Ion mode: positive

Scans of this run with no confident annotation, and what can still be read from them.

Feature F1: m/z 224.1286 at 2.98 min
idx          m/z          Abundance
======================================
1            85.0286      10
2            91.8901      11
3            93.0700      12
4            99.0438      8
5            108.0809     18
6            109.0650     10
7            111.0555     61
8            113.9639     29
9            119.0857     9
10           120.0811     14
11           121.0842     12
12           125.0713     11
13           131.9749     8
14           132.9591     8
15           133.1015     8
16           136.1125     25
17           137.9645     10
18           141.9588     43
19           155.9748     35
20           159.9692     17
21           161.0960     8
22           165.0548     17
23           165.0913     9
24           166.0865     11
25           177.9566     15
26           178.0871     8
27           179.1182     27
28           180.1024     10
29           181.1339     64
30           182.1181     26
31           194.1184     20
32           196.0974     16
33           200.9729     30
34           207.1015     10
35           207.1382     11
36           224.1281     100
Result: Ion formula probably C12H18NO3+. This scan alone may not settle the call. Much of the strong signal is not assigned to this ion.

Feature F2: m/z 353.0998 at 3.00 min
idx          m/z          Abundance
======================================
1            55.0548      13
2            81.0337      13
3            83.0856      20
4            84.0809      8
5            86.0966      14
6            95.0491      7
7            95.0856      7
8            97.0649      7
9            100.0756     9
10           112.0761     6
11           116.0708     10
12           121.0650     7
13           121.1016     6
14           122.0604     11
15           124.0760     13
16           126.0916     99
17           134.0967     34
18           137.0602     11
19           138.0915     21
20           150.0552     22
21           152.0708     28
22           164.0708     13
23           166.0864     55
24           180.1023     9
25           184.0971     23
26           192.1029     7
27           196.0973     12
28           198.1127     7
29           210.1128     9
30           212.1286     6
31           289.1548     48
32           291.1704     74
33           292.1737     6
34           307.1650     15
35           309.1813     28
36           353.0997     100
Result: By mass alone: 152.0708 C8H10NO2+, 138.0915 C8H12NO+, 137.0602 C8H9O2+, 134.0967 C9H12N+, 126.0916 C7H12NO+, 124.0760 C7H10NO+, 122.0604 C7H8NO+, 121.1016 C9H13+, 121.0650 C8H9O+, 116.0708 C5H10NO2+, 112.0761 C6H10NO+, 100.0756 C5H10NO+, 97.0649 C6H9O+, 95.0856 C7H11+, 95.0491 C6H7O+, 86.0966 C5H12N+, 84.0809 C5H10N+, 83.0856 C6H11+, 81.0337 C5H5O+, 55.0548 C4H7+. No confident formula. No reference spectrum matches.

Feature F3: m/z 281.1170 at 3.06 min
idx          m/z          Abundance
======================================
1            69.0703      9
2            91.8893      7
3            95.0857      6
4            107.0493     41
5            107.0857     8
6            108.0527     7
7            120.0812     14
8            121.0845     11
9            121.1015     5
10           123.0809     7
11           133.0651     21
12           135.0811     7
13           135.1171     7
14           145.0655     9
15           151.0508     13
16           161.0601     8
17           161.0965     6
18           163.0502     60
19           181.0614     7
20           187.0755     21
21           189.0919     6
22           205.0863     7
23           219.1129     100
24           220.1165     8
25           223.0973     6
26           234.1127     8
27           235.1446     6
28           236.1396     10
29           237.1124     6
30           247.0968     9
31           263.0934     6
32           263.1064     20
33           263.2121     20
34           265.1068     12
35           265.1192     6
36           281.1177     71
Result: Losses from the precursor: H2O to 263.1064. By mass alone: 135.1171 C10H15+, 135.0811 C9H11O+, 123.0809 C8H11O+, 121.1015 C9H13+, 120.0812 C8H10N+, 107.0857 C8H11+, 107.0493 C7H7O+, 95.0857 C7H11+, 69.0703 C5H9+. No confident formula. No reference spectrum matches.

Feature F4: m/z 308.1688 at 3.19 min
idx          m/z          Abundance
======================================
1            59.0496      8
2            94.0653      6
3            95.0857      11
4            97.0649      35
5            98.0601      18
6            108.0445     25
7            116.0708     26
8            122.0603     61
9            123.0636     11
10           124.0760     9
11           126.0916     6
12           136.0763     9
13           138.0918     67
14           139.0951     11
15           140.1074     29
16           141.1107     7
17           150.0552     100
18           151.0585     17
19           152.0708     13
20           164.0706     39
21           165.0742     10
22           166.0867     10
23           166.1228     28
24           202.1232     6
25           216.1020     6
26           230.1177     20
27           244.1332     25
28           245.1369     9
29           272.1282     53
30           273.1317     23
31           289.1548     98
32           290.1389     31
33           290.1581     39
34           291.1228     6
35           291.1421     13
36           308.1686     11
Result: Ion formula probably C16H23N2O4+. What was isolated is the M+1 isotope of that ion. Estimated probability 0.88.

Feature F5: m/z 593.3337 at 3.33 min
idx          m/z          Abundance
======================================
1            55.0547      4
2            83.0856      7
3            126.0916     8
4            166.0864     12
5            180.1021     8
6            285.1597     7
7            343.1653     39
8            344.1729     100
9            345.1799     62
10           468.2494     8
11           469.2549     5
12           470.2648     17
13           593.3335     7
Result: Likely formula C33H44N4O6 ([M+H]+, ion C33H45N4O6+). Likely class: Tetrapyrroles and derivatives. Estimated probability 0.71.
Peak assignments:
  55.0547: C4H7+
  83.0856: C6H11+
  126.0916: C7H12NO+
  166.0864: C9H12NO2+
  180.1021: C10H14NO2+
  285.1597: C17H21N2O2+
  343.1653: C19H23N2O4+
  344.1729: C19H24N2O4+•
  468.2494: C26H34N3O5+
  470.2648: C26H36N3O5+
  593.3335: C33H45N4O6+ precursor
Structure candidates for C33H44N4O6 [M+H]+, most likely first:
  CCC1=C(C)C(Cc2[nH]c(C=C3N=C(CC4NC(=O)C(C)C4CC)C(C)=C3CCC(=O)O)c(CCC(=O)O)c2C)NC1=O (in silico) 0.16
  none of these 0.84

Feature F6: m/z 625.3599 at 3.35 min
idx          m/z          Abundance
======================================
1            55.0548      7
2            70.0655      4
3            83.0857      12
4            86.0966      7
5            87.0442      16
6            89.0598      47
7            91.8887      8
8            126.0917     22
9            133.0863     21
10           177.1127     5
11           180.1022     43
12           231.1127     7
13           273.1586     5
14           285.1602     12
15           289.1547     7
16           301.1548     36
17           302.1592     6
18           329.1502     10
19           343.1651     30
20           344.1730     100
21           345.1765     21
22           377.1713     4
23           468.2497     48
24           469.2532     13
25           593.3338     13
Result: Likely formula C34H48N4O7 ([M+H]+, ion C34H49N4O7+). This scan alone may not settle the call. Estimated probability 0.88.
Peak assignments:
  55.0548: C4H7+
  70.0655: C4H8N+
  83.0857: C6H11+
  86.0966: C5H12N+
  87.0442: C4H7O2+
  126.0917: C7H12NO+
  180.1022: C10H14NO2+
  231.1127: C13H15N2O2+
  285.1602: C17H21N2O2+
  289.1547: C16H21N2O3+
  301.1548: C17H21N2O3+
  329.1502: C18H21N2O4+
  343.1651: C19H23N2O4+
  344.1730: C19H24N2O4+•
  377.1713: C19H25N2O6+
  468.2497: C26H34N3O5+
  593.3338: C33H45N4O6+ (CH4O lost)

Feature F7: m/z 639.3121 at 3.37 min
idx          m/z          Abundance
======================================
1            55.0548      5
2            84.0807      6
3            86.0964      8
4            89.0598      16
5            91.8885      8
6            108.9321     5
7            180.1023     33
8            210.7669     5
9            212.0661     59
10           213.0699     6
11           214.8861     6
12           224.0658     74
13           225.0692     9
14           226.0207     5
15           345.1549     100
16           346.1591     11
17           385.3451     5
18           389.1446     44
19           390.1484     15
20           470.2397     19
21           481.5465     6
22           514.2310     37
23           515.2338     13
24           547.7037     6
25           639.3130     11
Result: By mass alone: 89.0598 C4H9O2+, 86.0964 C5H12N+, 84.0807 C5H10N+. Possible markers: 89.0598 (polyethylene glycol unit). No confident formula. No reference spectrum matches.

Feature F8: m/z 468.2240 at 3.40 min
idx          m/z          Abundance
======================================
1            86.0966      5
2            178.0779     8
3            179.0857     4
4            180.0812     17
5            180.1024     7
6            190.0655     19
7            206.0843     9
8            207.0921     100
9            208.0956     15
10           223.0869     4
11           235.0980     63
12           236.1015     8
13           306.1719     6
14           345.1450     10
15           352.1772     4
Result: Tentatively CCCCC(=O)N(Cc1ccc(-c2ccccc2-c2nn[nH]n2)cc1)C(C(=O)O)C(C)C(O)O or a related isomer (C24H29N5O5, [M+H]+). Likely class: Carboxylic acids and derivatives. Estimated probability 0.52.
Peak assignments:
  86.0966: C5H12N+
  179.0857: C14H11+
  180.0812: C13H10N+
  180.1024: C10H14NO2+
  190.0655: C14H8N+
  207.0921: C14H11N2+
  223.0869: C14H11N2O+
  235.0980: C14H11N4+
  306.1719: C18H20N5+
  345.1450: C18H21N2O5+
  352.1772: C19H22N5O2+

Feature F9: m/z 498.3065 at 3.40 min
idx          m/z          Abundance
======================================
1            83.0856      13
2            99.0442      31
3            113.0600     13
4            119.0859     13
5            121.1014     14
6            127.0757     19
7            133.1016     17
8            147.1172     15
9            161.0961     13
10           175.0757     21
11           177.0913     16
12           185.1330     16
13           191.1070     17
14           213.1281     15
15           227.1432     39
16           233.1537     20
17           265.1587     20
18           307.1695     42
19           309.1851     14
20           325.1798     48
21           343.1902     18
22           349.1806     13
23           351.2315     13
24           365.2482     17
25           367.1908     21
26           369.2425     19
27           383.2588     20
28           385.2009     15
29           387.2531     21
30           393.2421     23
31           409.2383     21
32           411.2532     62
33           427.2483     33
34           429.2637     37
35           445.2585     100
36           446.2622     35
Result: Likely formula C26H40O8 ([M+NH4]+, ion C26H44NO8+). Estimated probability 0.79.
Peak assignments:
  83.0856: C6H11+
  99.0442: C5H7O2+
  113.0600: C6H9O2+
  119.0859: C9H11+
  121.1014: C9H13+
  127.0757: C7H11O2+
  133.1016: C10H13+
  147.1172: C11H15+
  161.0961: C11H13O+
  175.0757: C11H11O2+
  177.0913: C11H13O2+
  185.1330: C14H17+
  191.1070: C12H15O2+
  213.1281: C15H17O+
  227.1432: C16H19O+
  233.1537: C15H21O2+
  265.1587: C19H21O+
  351.2315: C24H31O2+
  365.2482: C25H33O2+
  367.1908: C23H27O4+
  369.2425: C24H33O3+
  383.2588: C25H35O3+
  385.2009: C23H29O5+
  387.2531: C24H35O4+
  409.2383: C26H33O4+ (H11NO4 lost)
  427.2483: C26H35O5+ (H9NO3 lost)
  445.2585: C26H37O6+ (2 H2O + NH3 lost)

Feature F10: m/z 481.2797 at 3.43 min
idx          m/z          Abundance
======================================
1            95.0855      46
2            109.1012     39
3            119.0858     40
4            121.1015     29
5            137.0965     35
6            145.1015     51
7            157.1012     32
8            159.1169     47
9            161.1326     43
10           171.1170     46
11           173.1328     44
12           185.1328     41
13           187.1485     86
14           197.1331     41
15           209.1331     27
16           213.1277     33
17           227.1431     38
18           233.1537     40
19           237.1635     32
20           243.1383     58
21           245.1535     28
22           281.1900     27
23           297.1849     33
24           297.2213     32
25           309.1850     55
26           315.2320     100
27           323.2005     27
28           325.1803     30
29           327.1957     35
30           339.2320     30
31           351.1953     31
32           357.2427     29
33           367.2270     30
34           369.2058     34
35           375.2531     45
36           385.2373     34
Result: Ion formula probably C26H41O8+. Estimated probability 0.76.
Peak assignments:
  95.0855: C7H11+
  109.1012: C8H13+
  119.0858: C9H11+
  121.1015: C9H13+
  137.0965: C9H13O+
  145.1015: C11H13+
  157.1012: C12H13+
  159.1169: C12H15+
  161.1326: C12H17+
  171.1170: C13H15+
  173.1328: C13H17+
  185.1328: C14H17+
  187.1485: C14H19+
  197.1331: C15H17+
  209.1331: C16H17+
  213.1277: C15H17O+
  227.1431: C16H19O+
  233.1537: C15H21O2+
  237.1635: C18H21+
  243.1383: C16H19O2+
  245.1535: C16H21O2+
  297.2213: C21H29O+
  315.2320: C21H31O2+
  339.2320: C23H31O2+
  351.1953: C23H27O3+
  357.2427: C23H33O3+
  367.2270: C24H31O3+
  369.2058: C23H29O4+
  375.2531: C23H35O4+
  385.2373: C24H33O4+ (C2H8O4 lost)

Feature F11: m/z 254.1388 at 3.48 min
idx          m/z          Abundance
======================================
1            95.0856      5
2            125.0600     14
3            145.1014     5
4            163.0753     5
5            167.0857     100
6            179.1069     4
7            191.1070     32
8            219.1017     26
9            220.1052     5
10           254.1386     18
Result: Likely formula C13H16O4 ([M+NH4]+, ion C13H20NO4+).

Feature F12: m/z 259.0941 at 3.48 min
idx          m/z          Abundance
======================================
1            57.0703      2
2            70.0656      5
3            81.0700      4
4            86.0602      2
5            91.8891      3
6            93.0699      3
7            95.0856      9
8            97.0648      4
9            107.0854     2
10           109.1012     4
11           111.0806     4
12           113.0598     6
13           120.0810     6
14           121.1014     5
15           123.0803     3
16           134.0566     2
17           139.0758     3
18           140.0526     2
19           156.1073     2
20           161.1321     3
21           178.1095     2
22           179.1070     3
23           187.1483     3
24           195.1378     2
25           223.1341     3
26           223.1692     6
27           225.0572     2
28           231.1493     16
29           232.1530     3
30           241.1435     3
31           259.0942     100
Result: By mass alone: 139.0758 C8H11O2+, 123.0803 C8H11O+, 121.1014 C9H13+, 120.0810 C8H10N+, 113.0598 C6H9O2+, 111.0806 C7H11O+, 109.1012 C8H13+, 107.0854 C8H11+, 97.0648 C6H9O+, 95.0856 C7H11+, 93.0699 C7H9+, 86.0602 C4H8NO+, 81.0700 C6H9+, 70.0656 C4H8N+, 57.0703 C4H9+. Possible markers: 120.0810 (phenylalanine immonium), 70.0656 (proline immonium). No confident formula. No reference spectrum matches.

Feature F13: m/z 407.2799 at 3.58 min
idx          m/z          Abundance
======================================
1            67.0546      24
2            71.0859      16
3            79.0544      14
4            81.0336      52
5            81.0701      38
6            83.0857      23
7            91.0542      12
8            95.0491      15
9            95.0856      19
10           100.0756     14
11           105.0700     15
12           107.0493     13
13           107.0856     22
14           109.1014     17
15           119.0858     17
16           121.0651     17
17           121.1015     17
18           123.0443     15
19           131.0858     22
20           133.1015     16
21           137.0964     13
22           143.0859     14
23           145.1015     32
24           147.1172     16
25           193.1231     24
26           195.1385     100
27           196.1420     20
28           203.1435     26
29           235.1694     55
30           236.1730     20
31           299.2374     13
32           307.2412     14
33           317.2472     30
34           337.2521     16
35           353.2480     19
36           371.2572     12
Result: Losses from the precursor: 3 H2O to 353.2480. By mass alone: 147.1172 C11H15+, 145.1015 C11H13+, 143.0859 C11H11+, 137.0964 C9H13O+, 133.1015 C10H13+, 131.0858 C10H11+, 123.0443 C7H7O2+, 121.1015 C9H13+, 121.0651 C8H9O+, 119.0858 C9H11+, 109.1014 C8H13+, 107.0856 C8H11+, 107.0493 C7H7O+, 105.0700 C8H9+, 100.0756 C5H10NO+, 95.0856 C7H11+, 95.0491 C6H7O+, 91.0542 C7H7+, 83.0857 C6H11+, 81.0701 C6H9+, 81.0336 C5H5O+, 79.0544 C6H7+, 71.0859 C5H11+, 67.0546 C5H7+. No confident formula. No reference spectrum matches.

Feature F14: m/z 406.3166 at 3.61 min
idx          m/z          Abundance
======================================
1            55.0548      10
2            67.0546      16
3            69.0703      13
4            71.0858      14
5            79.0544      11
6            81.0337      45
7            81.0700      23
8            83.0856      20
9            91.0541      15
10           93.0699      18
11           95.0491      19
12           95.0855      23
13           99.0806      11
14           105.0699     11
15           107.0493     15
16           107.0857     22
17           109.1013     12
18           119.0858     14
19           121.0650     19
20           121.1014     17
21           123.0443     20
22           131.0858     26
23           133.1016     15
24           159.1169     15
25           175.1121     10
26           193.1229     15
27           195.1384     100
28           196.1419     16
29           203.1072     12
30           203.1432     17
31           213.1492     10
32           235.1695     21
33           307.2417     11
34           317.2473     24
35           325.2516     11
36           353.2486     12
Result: Likely formula C21H40O6 ([M+NH4]+, ion C21H44NO6+). Estimated probability 0.90.
Peak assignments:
  55.0548: C4H7+
  67.0546: C5H7+
  69.0703: C5H9+
  71.0858: C5H11+
  79.0544: C6H7+
  81.0337: C5H5O+
  81.0700: C6H9+
  83.0856: C6H11+
  91.0541: C7H7+
  93.0699: C7H9+
  95.0491: C6H7O+
  95.0855: C7H11+
  99.0806: C6H11O+
  105.0699: C8H9+
  107.0493: C7H7O+
  107.0857: C8H11+
  109.1013: C8H13+
  119.0858: C9H11+
  121.0650: C8H9O+
  121.1014: C9H13+
  123.0443: C7H7O2+
  131.0858: C10H11+
  133.1016: C10H13+
  159.1169: C12H15+
  175.1121: C12H15O+
  193.1229: C12H17O2+
  195.1384: C12H19O2+
  203.1072: C13H15O2+
  203.1432: C14H19O+
  213.1492: C12H21O3+
  317.2473: C21H33O2+ (H11NO4 lost)

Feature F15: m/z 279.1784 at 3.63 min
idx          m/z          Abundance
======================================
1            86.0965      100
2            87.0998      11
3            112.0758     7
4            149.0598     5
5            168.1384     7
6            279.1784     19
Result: [M+H]+ of C16H23NO3; best candidate, uncertain: O=C(CCCCc1ccc(O)c(O)c1)N1CCCCC1. What was isolated is the M+1 isotope of that ion. Estimated probability 0.62.
